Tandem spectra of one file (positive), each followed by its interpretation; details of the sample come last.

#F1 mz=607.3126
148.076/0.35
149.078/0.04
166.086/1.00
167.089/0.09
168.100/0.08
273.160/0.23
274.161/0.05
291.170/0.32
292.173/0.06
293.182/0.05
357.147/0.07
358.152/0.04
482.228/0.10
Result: C33H43N4O7+; most likely C33H42N4O7 as [M+H]+. No structure assigned. (p = 0.71). RT 285 s.
Assigned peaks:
148.076 = C9H10NO+
166.086 = C9H12NO2+
273.160 = C16H21N2O2+
291.170 = C16H23N2O3+
293.182 = C11H25N4O5+
482.228 = C26H32N3O6+

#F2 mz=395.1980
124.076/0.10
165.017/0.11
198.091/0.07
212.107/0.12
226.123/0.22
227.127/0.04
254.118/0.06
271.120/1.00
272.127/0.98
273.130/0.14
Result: Tentative composition C23H27N2O4+. A better scan would help confirm this. (p = 0.75). RT 282 s.
Assigned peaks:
124.076 = C7H10NO+
198.091 = C13H12NO+
212.107 = C14H14NO+
226.123 = C15H16NO+
254.118 = C16H16NO2+
271.120 = C16H17NO3+•
272.127 = C16H18NO3+

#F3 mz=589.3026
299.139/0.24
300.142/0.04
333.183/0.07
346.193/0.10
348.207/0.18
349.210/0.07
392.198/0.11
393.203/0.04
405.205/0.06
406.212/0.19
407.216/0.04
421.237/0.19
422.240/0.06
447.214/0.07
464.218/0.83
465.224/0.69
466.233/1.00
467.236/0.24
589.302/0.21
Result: C33H41N4O6+; most likely C33H40N4O6 as [M+H]+. No structure assigned. Likely class: Tetrapyrroles and derivatives. (p = 0.87). RT 279 s.
Assigned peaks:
299.139 = C17H19N2O3+
348.207 = C22H26N3O+
405.205 = C26H29O4+
406.212 = C24H28N3O3+
464.218 = C26H30N3O5+
465.224 = C26H31N3O5+•
466.233 = C26H32N3O5+
589.302 = precursor
Possible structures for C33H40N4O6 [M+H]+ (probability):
CC=C1C(=CC2=NC(=Cc3[nH]c(CC4NC(=O)C(CC)=C4C)c(C)c3CCC(=O)O)C(CCC(=O)O)=C2C)NC(=O)C1C (in silico): 13%
not listed: 87%

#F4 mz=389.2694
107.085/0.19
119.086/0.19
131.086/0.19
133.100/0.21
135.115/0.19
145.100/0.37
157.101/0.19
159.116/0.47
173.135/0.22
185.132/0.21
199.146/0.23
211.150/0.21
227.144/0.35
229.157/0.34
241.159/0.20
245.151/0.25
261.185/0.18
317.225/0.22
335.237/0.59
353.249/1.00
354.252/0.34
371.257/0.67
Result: The ion is C24H37O4+. Likely class: Steroids and steroid derivatives. (p = 1.00). RT 277 s.
Assigned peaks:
107.085 = C8H11+
119.086 = C9H11+
131.086 = C10H11+
145.100 = C11H13+
157.101 = C12H13+
159.116 = C12H15+
185.132 = C14H17+
241.159 = C17H21O+
261.185 = C17H25O2+
335.237 = C24H31O+ loss of 3 H2O
371.257 = C24H35O3+ loss of H2O

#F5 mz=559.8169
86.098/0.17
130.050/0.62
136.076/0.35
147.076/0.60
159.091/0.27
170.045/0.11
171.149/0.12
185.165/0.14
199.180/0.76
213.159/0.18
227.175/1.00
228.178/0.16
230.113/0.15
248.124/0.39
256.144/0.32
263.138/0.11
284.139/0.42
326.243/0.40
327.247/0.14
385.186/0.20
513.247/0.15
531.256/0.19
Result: Fragments with one fitting formula: 171.149 C9H19N2O+, 170.045 C7H8NO4+, 147.076 C5H11N2O3+, 136.076 C8H10NO+, 130.050 C5H8NO3+. RT 248 s.

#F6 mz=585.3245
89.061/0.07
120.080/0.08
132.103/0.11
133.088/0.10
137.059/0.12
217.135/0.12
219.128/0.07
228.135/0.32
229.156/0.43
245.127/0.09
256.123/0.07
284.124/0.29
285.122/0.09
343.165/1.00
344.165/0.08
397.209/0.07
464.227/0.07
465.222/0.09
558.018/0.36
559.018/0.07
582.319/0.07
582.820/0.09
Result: Unassigned. RT 243 s.

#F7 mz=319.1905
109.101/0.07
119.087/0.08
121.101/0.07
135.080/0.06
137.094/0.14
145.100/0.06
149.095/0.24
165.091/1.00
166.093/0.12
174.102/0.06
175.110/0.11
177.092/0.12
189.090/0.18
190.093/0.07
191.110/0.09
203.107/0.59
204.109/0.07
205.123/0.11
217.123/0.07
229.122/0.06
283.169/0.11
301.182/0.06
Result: C19H27O4+; most likely C19H26O4 as [M+H]+. No structure assigned. (p = 0.82). RT 313 s.
Assigned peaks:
109.101 = C8H13+
121.101 = C9H13+
135.080 = C9H11O+
149.095 = C10H13O+
165.091 = C10H13O2+
189.090 = C12H13O2+
203.107 = C13H15O2+
217.123 = C14H17O2+
229.122 = C15H17O2+ loss of C4H10O2
283.169 = C19H23O2+ loss of 2 H2O
Possible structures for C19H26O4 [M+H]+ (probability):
Cc1c(C)c2c(c(C)c1O)C=CC(C)(CCCC(C)C(=O)O)O2 (in silico): 12%
not listed: 88%

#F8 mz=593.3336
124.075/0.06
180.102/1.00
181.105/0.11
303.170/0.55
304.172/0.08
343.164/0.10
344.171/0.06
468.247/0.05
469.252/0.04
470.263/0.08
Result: Tentatively Urobilinogen, CCC1=C(C)C(Cc2[nH]c(Cc3[nH]c(CC4NC(=O)C(C)=C4CC)c(C)c3CCC(=O)O)c(CCC(=O)O)c2C)NC1=O (C33H44N4O6, [M+H]+). Likely class: Tetrapyrroles and derivatives. (p = 0.65). RT 320 s.
Assigned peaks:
124.075 = C7H10NO+
180.102 = C10H14NO2+
303.170 = C17H23N2O3+
343.164 = C19H23N2O4+
468.247 = C26H34N3O5+
Possible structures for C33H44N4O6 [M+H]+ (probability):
Urobilinogen, CCC1=C(C)C(Cc2[nH]c(Cc3[nH]c(CC4NC(=O)C(C)=C4CC)c(C)c3CCC(=O)O)c(CCC(=O)O)c2C)NC1=O: 65%
CCC1=C(C)C(Cc2[nH]c(Cc3[nH]c(CC4NC(=O)C(CC)=C4C)c(C)c3CCC(=O)O)c(CCC(=O)O)c2C)NC1=O: 6%
not listed: 29%

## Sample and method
Source: Mus musculus
MS platform: impact
Study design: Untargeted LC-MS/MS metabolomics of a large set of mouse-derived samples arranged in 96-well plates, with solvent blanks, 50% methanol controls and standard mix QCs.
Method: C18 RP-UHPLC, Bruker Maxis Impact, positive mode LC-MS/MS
